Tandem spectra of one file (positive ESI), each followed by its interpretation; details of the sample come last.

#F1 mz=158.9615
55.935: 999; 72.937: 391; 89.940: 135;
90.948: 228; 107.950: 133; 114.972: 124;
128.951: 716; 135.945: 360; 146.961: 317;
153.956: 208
Likely inorganic or metal-containing ion. Confidence 0.80. RT = 63 s

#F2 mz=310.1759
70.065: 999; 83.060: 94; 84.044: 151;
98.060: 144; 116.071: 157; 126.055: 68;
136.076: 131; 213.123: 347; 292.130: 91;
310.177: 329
[M+H]+ of C15H23N3O4; probably Pro-Pro-Pro, O=C(O)C1CCCN1C(=O)C1CCCN1C(=O)C1CCCN1 or a near isomer. Confidence 0.77. RT = 71 s.
Peak formulas, by exact mass: m/z 70.065 C4H8N+; m/z 83.060 C4H7N2+; m/z 84.044 C4H6NO+; m/z 98.060 C5H8NO+; m/z 116.071 C5H10NO2+; m/z 126.055 C6H8NO2+; m/z 136.076 C8H10NO+; m/z 213.123 C10H17N2O3+ (loss of C5H7NO); m/z 310.177 C15H24N3O4+ (precursor)
Ranked candidates for C15H23N3O4 [M+H]+: Pro-Pro-Pro, O=C(O)C1CCCN1C(=O)C1CCCN1C(=O)C1CCCN1 0.77; none of these 0.23

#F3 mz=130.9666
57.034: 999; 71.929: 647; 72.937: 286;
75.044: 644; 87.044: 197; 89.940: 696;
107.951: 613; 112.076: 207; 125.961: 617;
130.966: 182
Reads as iron adduct ion (FeC2H5NO2+). Confidence 0.96. RT = 75 s

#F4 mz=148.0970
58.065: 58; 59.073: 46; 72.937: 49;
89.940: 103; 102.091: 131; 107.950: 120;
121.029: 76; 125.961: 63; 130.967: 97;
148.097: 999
Ion formula C6H14NO3+; adduct and structure open. A better scan would help confirm this. RT = 88 s

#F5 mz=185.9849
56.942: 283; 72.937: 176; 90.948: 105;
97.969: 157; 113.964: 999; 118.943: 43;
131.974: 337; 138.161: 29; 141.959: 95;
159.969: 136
Likely inorganic or metal-containing ion. Confidence 0.80. RT = 89 s

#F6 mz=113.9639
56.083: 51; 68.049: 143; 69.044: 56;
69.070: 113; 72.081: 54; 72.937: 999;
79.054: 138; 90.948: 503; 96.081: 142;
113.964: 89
Reads as iron adduct ion (FeC2H4NO+). Confidence 0.97. RT = 89 s

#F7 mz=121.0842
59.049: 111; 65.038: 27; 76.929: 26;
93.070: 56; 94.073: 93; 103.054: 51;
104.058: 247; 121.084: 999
Precursor loses NH3 to 104.058, HCN to 94.073. RT = 96 s

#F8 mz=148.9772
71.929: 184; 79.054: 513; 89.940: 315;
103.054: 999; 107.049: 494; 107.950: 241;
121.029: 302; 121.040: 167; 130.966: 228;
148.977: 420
Reads as iron adduct ion (FeC2H7NO3+). Confidence 0.97. RT = 101 s

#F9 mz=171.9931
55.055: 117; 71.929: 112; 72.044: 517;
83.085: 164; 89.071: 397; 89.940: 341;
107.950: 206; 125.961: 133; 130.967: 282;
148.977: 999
Likely inorganic or metal-containing ion. Confidence 0.80. RT = 105 s

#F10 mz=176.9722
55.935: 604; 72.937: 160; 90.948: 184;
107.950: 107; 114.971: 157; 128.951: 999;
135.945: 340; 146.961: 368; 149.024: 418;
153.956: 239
Likely inorganic or metal-containing ion. Confidence 0.80. RT = 106 s

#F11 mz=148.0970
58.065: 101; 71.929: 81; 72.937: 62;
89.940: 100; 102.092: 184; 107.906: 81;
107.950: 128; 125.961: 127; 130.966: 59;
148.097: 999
Ion formula C6H14NO3+; adduct and structure open. A better scan would help confirm this. RT = 108 s

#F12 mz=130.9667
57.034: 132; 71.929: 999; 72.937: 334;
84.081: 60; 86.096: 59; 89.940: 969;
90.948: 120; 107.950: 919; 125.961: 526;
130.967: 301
Likely inorganic or metal-containing ion. Confidence 0.80. RT = 120 s

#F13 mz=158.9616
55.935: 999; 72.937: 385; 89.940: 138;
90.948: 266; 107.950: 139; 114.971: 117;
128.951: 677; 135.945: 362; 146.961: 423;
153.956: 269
Likely inorganic or metal-containing ion. Confidence 0.80. RT = 122 s

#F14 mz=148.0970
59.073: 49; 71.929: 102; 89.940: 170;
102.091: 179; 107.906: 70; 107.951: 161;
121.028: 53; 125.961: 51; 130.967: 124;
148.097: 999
Ion formula C6H14NO3+; adduct and structure open. A better scan would help confirm this. RT = 132 s

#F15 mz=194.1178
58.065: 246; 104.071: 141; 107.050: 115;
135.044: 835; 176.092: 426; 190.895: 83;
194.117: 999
Tentatively (4-carboxyphenyl)methyl-trimethylazanium, C[N+](C)(C)Cc1ccc(C(=O)O)cc1 (C11H16NO2, [M]+). Confidence 0.54. RT = 138 s.
Peak formulas, by exact mass: m/z 58.065 C3H8N+; m/z 104.071 C4H10NO2+ (loss of C7H6); m/z 107.050 C7H7O+ (loss of C4H9NO); m/z 135.044 C8H7O2+ (loss of C3H9N); m/z 194.117 C11H16NO2+ (precursor)
Ranked candidates for C11H16NO2 [M]+: (4-carboxyphenyl)methyl-trimethylazanium, C[N+](C)(C)Cc1ccc(C(=O)O)cc1 0.54; (3-carboxyphenyl)methyl-trimethylazanium, C[N+](C)(C)Cc1cccc(C(=O)O)c1 0.06; none of these 0.40

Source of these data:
Source: Homo sapiens
Instrument: Q Exactive
Clinical group: cystic fibrosis
Treatment: before Trikafta
Project: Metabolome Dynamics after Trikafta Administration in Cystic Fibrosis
